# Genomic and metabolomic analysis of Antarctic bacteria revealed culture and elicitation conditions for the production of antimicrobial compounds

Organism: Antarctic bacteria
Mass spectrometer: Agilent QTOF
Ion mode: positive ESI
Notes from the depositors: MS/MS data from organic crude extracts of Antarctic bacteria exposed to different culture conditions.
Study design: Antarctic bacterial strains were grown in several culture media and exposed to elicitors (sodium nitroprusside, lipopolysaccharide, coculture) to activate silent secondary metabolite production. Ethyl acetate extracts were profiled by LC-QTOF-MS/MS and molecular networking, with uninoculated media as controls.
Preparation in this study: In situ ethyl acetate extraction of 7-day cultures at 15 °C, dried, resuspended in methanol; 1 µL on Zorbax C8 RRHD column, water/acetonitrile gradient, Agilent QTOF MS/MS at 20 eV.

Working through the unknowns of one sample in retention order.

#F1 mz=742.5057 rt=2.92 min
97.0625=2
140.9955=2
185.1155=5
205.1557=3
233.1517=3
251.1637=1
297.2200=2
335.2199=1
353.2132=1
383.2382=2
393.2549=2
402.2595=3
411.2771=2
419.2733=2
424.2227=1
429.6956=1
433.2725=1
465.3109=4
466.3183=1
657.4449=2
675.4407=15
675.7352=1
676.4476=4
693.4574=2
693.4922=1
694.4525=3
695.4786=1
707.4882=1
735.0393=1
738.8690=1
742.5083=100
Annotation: Tentative composition C40H72NO11+. A better scan would help confirm this.

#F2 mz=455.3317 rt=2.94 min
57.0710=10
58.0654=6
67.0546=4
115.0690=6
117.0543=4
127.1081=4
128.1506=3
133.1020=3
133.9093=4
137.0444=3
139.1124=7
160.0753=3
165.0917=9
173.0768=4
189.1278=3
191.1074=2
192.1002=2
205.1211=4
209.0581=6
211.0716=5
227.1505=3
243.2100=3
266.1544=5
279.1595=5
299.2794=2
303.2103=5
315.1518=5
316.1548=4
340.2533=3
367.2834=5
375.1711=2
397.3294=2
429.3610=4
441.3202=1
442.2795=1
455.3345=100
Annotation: Tentative composition C24H48NaO6+. A better scan would help confirm this.

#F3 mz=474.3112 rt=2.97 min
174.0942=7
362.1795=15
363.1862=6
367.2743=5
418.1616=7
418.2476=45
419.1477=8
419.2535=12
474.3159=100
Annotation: Mass differences fit C4H8 to 418.2476. Tentative composition C28H45NO3P+. A better scan would help confirm this.

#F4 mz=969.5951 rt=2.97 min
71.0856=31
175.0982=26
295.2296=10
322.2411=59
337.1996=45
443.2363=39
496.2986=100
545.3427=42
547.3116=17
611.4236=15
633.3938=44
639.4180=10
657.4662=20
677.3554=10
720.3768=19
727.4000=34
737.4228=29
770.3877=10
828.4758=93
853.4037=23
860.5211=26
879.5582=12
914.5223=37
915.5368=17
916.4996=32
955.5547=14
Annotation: Tentative composition C56H88N2NaO6P2+. This ion alone may not settle the call.

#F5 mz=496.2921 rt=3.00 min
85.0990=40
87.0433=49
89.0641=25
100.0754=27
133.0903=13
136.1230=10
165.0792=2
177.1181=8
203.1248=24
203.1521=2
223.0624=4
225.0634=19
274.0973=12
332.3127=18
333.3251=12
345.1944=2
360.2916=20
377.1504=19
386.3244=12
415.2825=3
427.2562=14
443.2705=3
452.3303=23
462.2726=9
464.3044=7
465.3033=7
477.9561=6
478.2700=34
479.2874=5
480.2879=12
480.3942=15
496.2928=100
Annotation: Tentative composition C28H44NNaO3P+. This ion alone may not settle the call.

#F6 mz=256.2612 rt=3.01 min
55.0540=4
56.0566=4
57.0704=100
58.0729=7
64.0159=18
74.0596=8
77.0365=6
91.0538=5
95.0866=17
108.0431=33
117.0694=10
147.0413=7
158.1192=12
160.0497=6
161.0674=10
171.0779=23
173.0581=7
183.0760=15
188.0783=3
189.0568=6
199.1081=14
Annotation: Composition C16H34NO+; not identified further. A better scan would help confirm this.

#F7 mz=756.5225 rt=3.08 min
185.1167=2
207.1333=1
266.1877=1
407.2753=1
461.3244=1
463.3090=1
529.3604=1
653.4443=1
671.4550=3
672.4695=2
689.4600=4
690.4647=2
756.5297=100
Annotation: Formula candidates: C41H74NO11+, score 0.31. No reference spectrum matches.

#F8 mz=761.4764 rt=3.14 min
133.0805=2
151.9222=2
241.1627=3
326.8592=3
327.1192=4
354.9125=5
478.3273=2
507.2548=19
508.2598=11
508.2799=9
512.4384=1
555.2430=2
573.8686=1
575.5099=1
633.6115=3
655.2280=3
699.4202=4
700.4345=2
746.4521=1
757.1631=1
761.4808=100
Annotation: Tentative composition C41H70NaO11+. This ion alone may not settle the call.

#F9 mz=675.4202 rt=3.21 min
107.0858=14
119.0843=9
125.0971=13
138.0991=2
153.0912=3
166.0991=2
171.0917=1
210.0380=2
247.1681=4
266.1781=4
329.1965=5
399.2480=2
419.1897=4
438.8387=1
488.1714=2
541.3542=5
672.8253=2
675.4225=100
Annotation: Ion C40H60NaO7+, likely [M+Na]+ of C40H60O7; structure open. A better scan would help confirm this.

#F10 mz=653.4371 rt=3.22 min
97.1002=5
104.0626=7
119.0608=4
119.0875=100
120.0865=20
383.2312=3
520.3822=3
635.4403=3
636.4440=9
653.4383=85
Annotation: Tentative composition C40H61O7+. This ion alone may not settle the call. Some main peaks are unassigned, so the spectrum may be mixed.

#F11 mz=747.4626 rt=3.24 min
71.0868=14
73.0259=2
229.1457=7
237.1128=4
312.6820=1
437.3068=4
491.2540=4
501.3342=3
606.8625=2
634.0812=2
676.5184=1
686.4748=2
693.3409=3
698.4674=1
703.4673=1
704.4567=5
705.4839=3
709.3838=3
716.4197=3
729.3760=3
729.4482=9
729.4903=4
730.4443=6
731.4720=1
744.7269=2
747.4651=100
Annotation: Mass differences fit H2O to 729.4482. Composition C40H68NaO11+; not identified further. A better scan would help confirm this.

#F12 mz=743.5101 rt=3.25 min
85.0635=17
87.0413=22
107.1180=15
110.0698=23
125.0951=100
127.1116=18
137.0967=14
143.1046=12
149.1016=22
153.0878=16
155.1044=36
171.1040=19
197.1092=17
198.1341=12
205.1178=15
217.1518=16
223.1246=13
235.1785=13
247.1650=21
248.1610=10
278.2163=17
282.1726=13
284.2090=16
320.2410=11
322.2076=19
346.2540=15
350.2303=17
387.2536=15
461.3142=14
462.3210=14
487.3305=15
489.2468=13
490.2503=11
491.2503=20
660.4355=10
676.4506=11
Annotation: Tentative composition C40H72NO11+. What was isolated is the M+1 isotope of that ion.

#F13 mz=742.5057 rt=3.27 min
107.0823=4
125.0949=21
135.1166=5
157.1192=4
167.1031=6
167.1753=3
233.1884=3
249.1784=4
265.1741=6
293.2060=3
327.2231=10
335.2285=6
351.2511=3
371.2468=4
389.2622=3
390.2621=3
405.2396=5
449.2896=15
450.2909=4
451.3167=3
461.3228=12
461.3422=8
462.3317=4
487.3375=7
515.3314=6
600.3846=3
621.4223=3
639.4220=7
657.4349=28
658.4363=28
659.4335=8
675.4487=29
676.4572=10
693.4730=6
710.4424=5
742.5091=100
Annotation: Assigned ions: 675.4487 C39H63O9+, 657.4349 C39H61O8+, 125.0949 C8H13O+. Tentative composition C40H72NO11+.

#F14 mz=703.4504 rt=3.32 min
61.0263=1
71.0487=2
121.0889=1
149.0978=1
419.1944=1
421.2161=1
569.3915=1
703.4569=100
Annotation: Ion C42H64NaO7+, likely [M+Na]+ of C42H64O7; structure open. A better scan would help confirm this.
Chance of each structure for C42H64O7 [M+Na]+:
- 35% CCCCCCCCCCCCCCCCCC(=O)OCC(O)C1OC(c2ccc(C)c(C)c2)OC2COC(c3ccc(C)c(C)c3)OC21
- 65% something else

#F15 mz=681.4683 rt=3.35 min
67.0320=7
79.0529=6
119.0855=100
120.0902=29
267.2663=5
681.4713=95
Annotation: Tentative composition C35H70O10P+.

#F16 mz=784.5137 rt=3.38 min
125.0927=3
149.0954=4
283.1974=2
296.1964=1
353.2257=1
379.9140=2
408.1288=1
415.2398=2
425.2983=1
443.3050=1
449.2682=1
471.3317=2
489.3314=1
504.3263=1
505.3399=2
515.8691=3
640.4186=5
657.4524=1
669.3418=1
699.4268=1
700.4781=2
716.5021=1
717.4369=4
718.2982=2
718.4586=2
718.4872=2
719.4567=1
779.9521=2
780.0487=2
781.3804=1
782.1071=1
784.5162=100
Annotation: Tentative composition C42H74NO12+. A better scan would help confirm this.
